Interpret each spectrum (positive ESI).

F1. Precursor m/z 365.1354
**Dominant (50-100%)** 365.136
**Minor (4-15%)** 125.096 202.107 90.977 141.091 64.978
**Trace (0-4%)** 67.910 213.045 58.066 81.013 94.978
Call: Ion formula probably C20H22NaO5+. This scan alone may not settle the call. Retention 157 s.

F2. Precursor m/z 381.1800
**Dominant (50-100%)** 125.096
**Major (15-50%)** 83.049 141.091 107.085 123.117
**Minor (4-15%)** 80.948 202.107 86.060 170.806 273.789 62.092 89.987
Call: Fragments with one fitting formula: 141.091 C8H13O2+, 125.096 C8H13O+, 83.049 C5H7O+. Formula candidates: C22H25N2O4+, score 0.28. Retention 158 s.

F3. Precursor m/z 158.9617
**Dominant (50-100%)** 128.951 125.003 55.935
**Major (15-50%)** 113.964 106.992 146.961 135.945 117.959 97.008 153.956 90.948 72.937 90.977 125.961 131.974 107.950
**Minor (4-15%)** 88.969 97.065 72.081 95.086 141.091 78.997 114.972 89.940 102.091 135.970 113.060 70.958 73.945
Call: Likely inorganic or metal-containing ion. Retention 159 s.

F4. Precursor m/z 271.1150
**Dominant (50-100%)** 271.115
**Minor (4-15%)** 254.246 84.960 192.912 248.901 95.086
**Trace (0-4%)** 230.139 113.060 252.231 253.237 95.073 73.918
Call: Composition C11H20NaO6+; not identified further. Another ion of the same compound would help confirm this. Retention 159 s.

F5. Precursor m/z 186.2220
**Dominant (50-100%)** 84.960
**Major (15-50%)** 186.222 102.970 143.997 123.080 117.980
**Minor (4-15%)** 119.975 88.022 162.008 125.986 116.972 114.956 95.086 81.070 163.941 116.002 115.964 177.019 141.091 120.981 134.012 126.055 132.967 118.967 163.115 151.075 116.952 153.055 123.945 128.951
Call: Ion formula probably C12H28N+. This scan alone may not settle the call. Some main peaks are unassigned, so the spectrum may be mixed. Retention 160 s.

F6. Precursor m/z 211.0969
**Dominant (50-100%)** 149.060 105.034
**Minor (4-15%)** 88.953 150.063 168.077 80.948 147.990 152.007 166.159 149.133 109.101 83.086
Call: [M+H]+ of C11H14O4; best candidate, uncertain: 2-(2-Hydroxyethoxy)ethyl benzoate, O=C(OCCOCCO)c1ccccc1. Retention 161 s.
Ranked candidates for C11H14O4 [M+H]+: 0.56 2-(2-Hydroxyethoxy)ethyl benzoate, O=C(OCCOCCO)c1ccccc1 | 0.44 other

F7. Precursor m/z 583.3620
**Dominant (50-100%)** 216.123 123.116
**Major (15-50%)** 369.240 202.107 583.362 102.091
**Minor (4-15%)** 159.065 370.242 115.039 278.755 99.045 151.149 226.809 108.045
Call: Fragments with one fitting formula: 123.116 C9H15+, 115.039 C5H7O3+, 102.091 C5H12NO+. Retention 161 s.

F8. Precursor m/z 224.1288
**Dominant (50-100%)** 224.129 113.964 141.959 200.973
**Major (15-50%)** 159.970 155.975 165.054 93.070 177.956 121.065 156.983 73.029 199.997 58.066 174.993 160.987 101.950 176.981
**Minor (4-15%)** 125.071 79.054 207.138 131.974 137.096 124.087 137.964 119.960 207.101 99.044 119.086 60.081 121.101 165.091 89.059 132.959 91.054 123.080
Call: Mass differences fit NH3 to 207.101, C3H9N to 165.054. Composition C12H18NO3+; not identified further. This scan alone may not settle the call. Some main peaks are unassigned, so the spectrum may be mixed. Retention 162 s.

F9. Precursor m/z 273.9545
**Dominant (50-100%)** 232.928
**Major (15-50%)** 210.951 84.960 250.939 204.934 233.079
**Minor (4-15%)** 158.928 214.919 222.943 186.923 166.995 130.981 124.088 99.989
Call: Likely inorganic or metal-containing ion. Retention 164 s.

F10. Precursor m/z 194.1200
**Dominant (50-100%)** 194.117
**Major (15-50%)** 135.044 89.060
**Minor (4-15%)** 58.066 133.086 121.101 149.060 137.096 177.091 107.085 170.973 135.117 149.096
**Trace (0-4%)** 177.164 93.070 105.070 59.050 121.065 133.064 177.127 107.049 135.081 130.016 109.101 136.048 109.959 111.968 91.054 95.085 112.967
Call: Assigned ions: 177.091 C11H13O2+, 149.060 C9H9O2+, 137.096 C9H13O+, 135.044 C8H7O2+, 121.101 C9H13+, 58.066 C3H8N+. C11H16NO2+; most likely C11H15NO2 as [M+H]+. No structure assigned. Retention 164 s.

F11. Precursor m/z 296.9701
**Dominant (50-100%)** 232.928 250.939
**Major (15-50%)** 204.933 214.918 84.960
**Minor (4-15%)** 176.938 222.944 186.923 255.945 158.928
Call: Likely inorganic or metal-containing ion. Retention 165 s.

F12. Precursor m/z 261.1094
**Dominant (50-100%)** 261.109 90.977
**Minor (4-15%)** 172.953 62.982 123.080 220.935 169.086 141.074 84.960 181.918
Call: Composition C13H18NaO4+; not identified further. Another ion of the same compound would help confirm this. Retention 165 s.

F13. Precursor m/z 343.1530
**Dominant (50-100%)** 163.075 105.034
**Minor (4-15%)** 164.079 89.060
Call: Main product ions: 163.075 C10H11O2+, 105.034 C7H5O+. [M+H]+ of C20H22O5; best candidate, uncertain: Di(propylene glycol) dibenzoate, CC(COCC(C)OC(=O)c1ccccc1)OC(=O)c1ccccc1. Retention 166 s.
Ranked candidates for C20H22O5 [M+H]+: 0.61 Di(propylene glycol) dibenzoate, CC(COCC(C)OC(=O)c1ccccc1)OC(=O)c1ccccc1 | 0.11 2-(2-benzoyloxypropoxy)propyl benzoate, CC(COC(=O)c1ccccc1)OCC(C)OC(=O)c1ccccc1 | 0.10 3-(3-benzoyloxypropoxy)propyl benzoate, O=C(OCCCOCCCOC(=O)c1ccccc1)c1ccccc1 | 0.09 2-(1-benzoyloxypropan-2-yloxy)propyl benzoate, CC(COC(=O)c1ccccc1)OC(C)COC(=O)c1ccccc1 | 0.09 other

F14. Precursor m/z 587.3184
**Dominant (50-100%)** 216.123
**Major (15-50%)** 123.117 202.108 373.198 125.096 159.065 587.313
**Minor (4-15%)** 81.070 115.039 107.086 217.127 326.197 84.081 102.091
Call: Fragments with one fitting formula: 123.117 C9H15+, 115.039 C5H7O3+, 81.070 C6H9+. Retention 166 s.

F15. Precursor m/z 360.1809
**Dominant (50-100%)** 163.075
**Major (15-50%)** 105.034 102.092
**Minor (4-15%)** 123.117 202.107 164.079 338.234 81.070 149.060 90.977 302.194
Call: Assigned ions: 163.075 C10H11O2+, 123.117 C9H15+, 105.034 C7H5O+. [M+NH4]+ of C20H22O5; best candidate, uncertain: Di(propylene glycol) dibenzoate, CC(COCC(C)OC(=O)c1ccccc1)OC(=O)c1ccccc1. Likely class: Benzene and substituted derivatives. Retention 170 s.
Ranked candidates for C20H22O5 [M+NH4]+: 0.60 Di(propylene glycol) dibenzoate, CC(COCC(C)OC(=O)c1ccccc1)OC(=O)c1ccccc1 | 0.14 2-(2-benzoyloxypropoxy)propyl benzoate, CC(COC(=O)c1ccccc1)OCC(C)OC(=O)c1ccccc1 | 0.06 2-(1-benzoyloxypropan-2-yloxy)propyl benzoate, CC(COC(=O)c1ccccc1)OC(C)COC(=O)c1ccccc1 | 0.04 3-(3-benzoyloxypropoxy)propyl benzoate, O=C(OCCCOCCCOC(=O)c1ccccc1)c1ccccc1 | 0.16 other

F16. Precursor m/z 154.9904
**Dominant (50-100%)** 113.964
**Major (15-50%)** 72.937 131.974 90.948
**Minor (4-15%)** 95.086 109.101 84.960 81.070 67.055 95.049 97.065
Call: Likely inorganic or metal-containing ion. Retention 170 s.

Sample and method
MS platform: Q Exactive
Run type: blank
Method: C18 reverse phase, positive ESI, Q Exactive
